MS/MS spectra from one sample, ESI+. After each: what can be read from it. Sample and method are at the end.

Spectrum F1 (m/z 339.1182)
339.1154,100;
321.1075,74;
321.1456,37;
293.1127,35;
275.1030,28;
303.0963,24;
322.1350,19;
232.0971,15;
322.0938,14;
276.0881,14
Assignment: Precursor loses NH3 to 322.0938, CH2O2 to 293.1127, CH2O2 + H2O to 275.1030. Retention time: 1.7 min.

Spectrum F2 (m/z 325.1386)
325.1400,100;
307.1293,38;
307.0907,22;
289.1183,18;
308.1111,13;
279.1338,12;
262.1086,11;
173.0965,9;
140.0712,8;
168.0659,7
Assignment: Precursor loses H2O to 307.1293, 2 H2O to 289.1183, CH2O2 to 279.1338. Main product ions: 307.1293 C15H19N2O5+, 289.1183 C15H17N2O4+, 279.1338 C14H19N2O4+, 262.1086 C14H16NO4+, 173.0965 C12H13O+, 140.0712 C7H10NO2+. Tentative composition C15H21N2O6+. (p = 0.84). Retention time: 1.8 min.

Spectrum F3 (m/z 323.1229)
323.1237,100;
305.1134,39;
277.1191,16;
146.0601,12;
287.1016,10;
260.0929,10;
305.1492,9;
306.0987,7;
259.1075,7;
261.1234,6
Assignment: Precursor loses H2O to 305.1134, 2 H2O to 287.1016, CH2O2 to 277.1191, CH2O2 + H2O to 259.1075. Tentative composition C15H19N2O6+. (p = 0.80). Retention time: 1.8 min.

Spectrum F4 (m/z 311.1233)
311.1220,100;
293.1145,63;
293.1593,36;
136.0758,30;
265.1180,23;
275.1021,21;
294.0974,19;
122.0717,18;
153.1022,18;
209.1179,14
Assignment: Precursor loses NH3 to 294.0974, H2O to 293.1145, 2 H2O to 275.1021, CH2O2 to 265.1180. Low-mass fragments fit 136.0758 C8H10NO+, 122.0717 C6H8N3+. Possible markers: 136.0758 (tyrosine immonium). Retention time: 2.0 min.

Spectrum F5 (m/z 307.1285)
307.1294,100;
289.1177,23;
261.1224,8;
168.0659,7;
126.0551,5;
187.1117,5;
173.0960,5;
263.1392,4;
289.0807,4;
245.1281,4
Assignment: Precursor loses CO2 to 263.1392. Assigned ions: 168.0659 C8H10NO3+, 126.0551 C6H8NO2+. Tentative composition C15H19N2O5+. (p = 0.86). Retention time: 2.0 min.

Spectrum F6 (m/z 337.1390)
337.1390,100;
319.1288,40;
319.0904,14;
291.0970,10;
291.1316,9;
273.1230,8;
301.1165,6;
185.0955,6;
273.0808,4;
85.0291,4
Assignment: Precursor loses H2O to 319.1288, CH2O2 + H2O to 273.1230. Peaks explained: 319.1288 C16H19N2O5+, 85.0291 C4H5O2+. Tentative composition C16H21N2O6+. (p = 0.85). Retention time: 2.0 min.

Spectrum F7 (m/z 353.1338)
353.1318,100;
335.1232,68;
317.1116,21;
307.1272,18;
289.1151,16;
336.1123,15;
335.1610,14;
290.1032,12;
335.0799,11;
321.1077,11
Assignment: Precursor loses CH4O to 321.1077. Retention time: 2.1 min.

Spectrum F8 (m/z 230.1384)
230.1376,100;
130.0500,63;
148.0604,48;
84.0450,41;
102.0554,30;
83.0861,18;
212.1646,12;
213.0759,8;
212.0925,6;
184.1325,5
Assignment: Low-mass fragments fit 130.0500 C5H8NO3+, 102.0554 C4H8NO2+, 84.0450 C4H6NO+. Possible markers: 84.0450 (glutamate or glutamine fragment). Retention time: 2.1 min.

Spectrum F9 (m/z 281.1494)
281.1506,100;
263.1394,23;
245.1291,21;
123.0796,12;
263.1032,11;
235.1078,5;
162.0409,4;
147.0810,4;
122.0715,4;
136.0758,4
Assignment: Precursor loses H2O to 263.1394, 2 H2O to 245.1291, C2H6O to 235.1078. C14H21N2O4+; most likely C14H20N2O4 as [M+H]+. No structure assigned. (p = 0.83). Retention time: 2.1 min.

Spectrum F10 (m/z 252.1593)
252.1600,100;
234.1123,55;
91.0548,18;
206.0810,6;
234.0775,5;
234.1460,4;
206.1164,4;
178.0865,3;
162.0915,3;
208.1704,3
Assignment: Tentative composition C14H22NO3+. Retention time: 2.2 min.

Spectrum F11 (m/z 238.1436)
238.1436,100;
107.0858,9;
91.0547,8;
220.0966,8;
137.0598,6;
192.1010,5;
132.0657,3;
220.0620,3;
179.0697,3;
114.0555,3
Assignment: Precursor loses C3H9N to 179.0697. Tentative composition C13H20NO3+. (p = 0.88). Retention time: 2.2 min.

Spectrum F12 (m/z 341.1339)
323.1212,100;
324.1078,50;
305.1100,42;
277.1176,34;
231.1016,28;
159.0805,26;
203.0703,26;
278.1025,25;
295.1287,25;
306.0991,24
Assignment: Precursor loses NH3 to 324.1078, H2O + NH3 to 306.0991, CH2O2 to 295.1287. Retention time: 2.2 min.

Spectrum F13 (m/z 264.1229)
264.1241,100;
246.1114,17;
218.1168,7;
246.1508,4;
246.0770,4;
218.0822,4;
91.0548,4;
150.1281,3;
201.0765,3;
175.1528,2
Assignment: Precursor loses C2H6O to 218.0822. Tentative composition C14H18NO4+. This scan alone may not settle the call. Retention time: 2.2 min.

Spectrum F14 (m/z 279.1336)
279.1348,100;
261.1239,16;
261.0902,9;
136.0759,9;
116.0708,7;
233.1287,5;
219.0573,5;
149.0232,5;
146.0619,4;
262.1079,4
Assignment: Precursor loses NH3 to 262.1079, H2O to 261.1239, CH2O2 to 233.1287. Tentative composition C14H19N2O4+. (p = 0.60). Retention time: 2.3 min.

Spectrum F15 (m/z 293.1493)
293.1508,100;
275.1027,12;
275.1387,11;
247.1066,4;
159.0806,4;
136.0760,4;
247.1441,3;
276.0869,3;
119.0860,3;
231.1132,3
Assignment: Precursor loses H2O to 275.1387, CH2O2 to 247.1441. Peaks explained: 247.1441 C14H19N2O2+, 159.0806 C11H11O+, 136.0760 C8H10NO+. Tentative composition C15H21N2O4+. (p = 0.58). Retention time: 2.3 min.

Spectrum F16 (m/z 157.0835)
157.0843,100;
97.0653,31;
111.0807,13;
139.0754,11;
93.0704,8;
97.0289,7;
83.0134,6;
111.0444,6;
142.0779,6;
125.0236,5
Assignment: Low-mass fragments fit 111.0444 C6H7O2+, 97.0289 C5H5O2+, 83.0134 C4H3O2+. Retention time: 2.4 min.

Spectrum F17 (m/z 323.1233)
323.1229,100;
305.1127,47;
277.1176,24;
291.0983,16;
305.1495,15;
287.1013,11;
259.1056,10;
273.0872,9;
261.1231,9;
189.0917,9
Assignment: Precursor loses H2O to 305.1127, CH4O to 291.0983. Composition C15H19N2O6+; not identified further. Retention time: 2.4 min.

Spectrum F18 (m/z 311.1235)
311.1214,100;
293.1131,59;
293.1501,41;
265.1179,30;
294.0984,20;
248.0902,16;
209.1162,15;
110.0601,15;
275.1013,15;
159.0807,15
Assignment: Precursor loses NH3 to 294.0984, H2O to 293.1131, CH2O2 to 265.1179. Low-mass fragments fit 110.0601 C6H8NO+. Retention time: 2.4 min.

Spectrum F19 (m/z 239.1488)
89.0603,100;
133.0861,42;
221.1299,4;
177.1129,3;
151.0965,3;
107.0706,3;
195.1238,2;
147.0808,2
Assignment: Peaks explained: 133.0861 C6H13O3+, 89.0603 C4H9O2+. Likely pentaethylene glycol, OCCOCCOCCOCCOCCO (C10H22O6, [M+H]+). Class: Organooxygen compounds. (p = 0.83). Retention time: 2.4 min.
Chance of each structure for C10H22O6 [M+H]+: pentaethylene glycol, OCCOCCOCCOCCOCCO 0.83; not listed 0.17

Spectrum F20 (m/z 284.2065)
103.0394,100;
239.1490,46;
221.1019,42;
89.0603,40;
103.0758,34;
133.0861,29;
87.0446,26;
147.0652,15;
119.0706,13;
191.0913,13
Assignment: Precursor loses C2H7N to 239.1490. Main product ions: 239.1490 C10H23O6+, 133.0861 C6H13O3+, 103.0758 C5H11O2+, 103.0394 C4H7O3+, 89.0603 C4H9O2+, 87.0446 C4H7O2+. C12H30NO6+; most likely C12H26O6 as [M+NH4]+. No structure assigned. (p = 0.89). Retention time: 2.5 min.

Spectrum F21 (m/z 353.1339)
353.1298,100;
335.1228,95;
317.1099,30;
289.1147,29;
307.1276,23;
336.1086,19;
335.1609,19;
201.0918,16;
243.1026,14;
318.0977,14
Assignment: Precursor loses NH3 to 336.1086, H2O + NH3 to 318.0977. Retention time: 2.5 min.

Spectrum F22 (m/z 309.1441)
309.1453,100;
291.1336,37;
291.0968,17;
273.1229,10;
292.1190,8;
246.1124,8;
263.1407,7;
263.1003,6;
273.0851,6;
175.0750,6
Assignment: Precursor loses NH3 to 292.1190, H2O to 291.1336, 2 H2O to 273.1229, CH2O2 to 263.1407. Composition C15H21N2O5+; not identified further. Retention time: 2.5 min.

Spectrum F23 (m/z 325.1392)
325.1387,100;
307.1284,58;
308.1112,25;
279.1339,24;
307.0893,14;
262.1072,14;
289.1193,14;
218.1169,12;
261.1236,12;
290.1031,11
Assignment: Precursor loses H2O + NH3 to 290.1031, 2 H2O to 289.1193, CH2O2 to 279.1339, CH2O2 + H2O to 261.1236. Composition C15H21N2O6+; not identified further. (p = 0.97). Retention time: 2.6 min.

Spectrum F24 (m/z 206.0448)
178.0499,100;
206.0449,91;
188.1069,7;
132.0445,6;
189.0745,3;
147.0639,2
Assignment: Precursor loses CO to 178.0499. Tentatively xanthurenic acid, O=C(O)c1cc(O)c2cccc(O)c2n1 (C10H7NO4, [M+H]+). (p = 0.58). Retention time: 2.7 min.
Chance of each structure for C10H7NO4 [M+H]+: xanthurenic acid, O=C(O)c1cc(O)c2cccc(O)c2n1 0.58; 6-hydroxykynurenic acid, O=C(O)c1cc(=O)c2cc(O)ccc2[nH]1 0.05; not listed 0.37

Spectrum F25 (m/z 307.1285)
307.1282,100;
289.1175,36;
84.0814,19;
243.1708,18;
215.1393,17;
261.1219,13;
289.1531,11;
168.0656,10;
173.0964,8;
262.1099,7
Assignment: Composition C15H19N2O5+; not identified further. (p = 1.00). Retention time: 2.8 min.

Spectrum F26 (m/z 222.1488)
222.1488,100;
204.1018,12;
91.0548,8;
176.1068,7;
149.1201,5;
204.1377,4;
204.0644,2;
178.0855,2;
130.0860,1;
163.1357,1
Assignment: Precursor loses C2H6O to 176.1068. Peaks explained: 176.1068 C11H14NO+, 91.0548 C7H7+. Composition C13H20NO2+; not identified further. (p = 1.00). Retention time: 2.8 min.

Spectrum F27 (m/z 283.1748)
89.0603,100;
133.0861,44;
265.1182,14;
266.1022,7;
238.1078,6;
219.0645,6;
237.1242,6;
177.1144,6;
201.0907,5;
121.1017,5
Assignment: Likely Hexaethylene glycol, OCCOCCOCCOCCOCCOCCO (C12H26O7, [M+H]+). Class: Organooxygen compounds. (p = 0.78). Retention time: 2.8 min.
Chance of each structure for C12H26O7 [M+H]+: Hexaethylene glycol, OCCOCCOCCOCCOCCOCCO 0.78; not listed 0.22

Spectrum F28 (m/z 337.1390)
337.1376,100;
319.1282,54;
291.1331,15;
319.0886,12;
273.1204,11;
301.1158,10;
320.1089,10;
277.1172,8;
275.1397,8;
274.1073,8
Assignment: No confident match or formula. Retention time: 2.8 min.

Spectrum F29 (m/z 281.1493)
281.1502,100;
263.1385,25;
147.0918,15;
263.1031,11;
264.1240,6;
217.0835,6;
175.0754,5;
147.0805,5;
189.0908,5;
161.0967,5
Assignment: Precursor loses NH3 to 264.1240, H2O to 263.1385. Composition C14H21N2O4+; not identified further. (p = 0.94). Retention time: 2.9 min.

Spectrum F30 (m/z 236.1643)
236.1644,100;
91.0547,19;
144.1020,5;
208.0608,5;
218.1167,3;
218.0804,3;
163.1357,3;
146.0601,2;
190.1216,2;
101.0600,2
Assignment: Peaks explained: 144.1020 C7H14NO2+, 101.0600 C5H9O2+, 91.0547 C7H7+. C14H22NO2+; most likely C14H21NO2 as [M+H]+. No structure assigned. (p = 0.72). Retention time: 3.0 min.
Chance of each structure for C14H21NO2 [M+H]+: 5-(1-phenylpropan-2-ylamino)pentanoic acid, CC(Cc1ccccc1)NCCCCC(=O)O 0.18; 3-methyl-2-(1-phenylpropan-2-ylamino)butanoic acid, CC(Cc1ccccc1)NC(C(=O)O)C(C)C 0.04; not listed 0.78

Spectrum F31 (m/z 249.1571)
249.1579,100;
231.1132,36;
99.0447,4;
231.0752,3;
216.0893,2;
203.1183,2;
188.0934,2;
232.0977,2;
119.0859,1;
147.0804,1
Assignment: Composition C12H22N2NaO2+; not identified further. Another ion of the same compound would help confirm this. Retention time: 3.0 min.

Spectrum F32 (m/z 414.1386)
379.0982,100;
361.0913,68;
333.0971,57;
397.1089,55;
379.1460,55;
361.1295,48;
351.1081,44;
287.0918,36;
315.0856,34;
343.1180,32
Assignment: Assigned ions: 351.1081 C17H19O8+, 333.0971 C17H17O7+, 287.0918 C16H15O5+. C18H24NO10+; most likely C18H20O10 as [M+NH4]+. No structure assigned. Retention time: 3.0 min.

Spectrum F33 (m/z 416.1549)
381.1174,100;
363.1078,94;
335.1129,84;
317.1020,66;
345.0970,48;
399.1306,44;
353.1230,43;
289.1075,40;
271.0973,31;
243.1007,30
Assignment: Precursor loses NH3 to 399.1306. C18H26NO10+; most likely C18H22O10 as [M+NH4]+. No structure assigned. (p = 0.96). Retention time: 3.1 min.

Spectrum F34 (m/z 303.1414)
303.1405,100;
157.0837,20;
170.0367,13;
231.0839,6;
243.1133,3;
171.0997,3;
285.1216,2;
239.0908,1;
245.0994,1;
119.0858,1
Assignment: Precursor loses C5H8O4 to 171.0997, C6H10O4 to 157.0837. C12H24NaO7+; most likely C12H24O7 as [M+Na]+. No structure assigned. This scan alone may not settle the call. (p = 0.72). Retention time: 3.2 min.

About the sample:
Source given for the study: environmental samples
Mass spectrometer: Q Exactive
Study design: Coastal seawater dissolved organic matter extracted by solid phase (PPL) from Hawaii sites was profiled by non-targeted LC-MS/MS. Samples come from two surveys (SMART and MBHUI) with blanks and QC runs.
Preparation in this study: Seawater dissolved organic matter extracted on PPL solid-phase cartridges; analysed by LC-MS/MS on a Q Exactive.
This injection: material: seawater dissolved organic matter (PPL extract); extract: PPL solid phase extraction; setting: coastal survey (SMART)
Project: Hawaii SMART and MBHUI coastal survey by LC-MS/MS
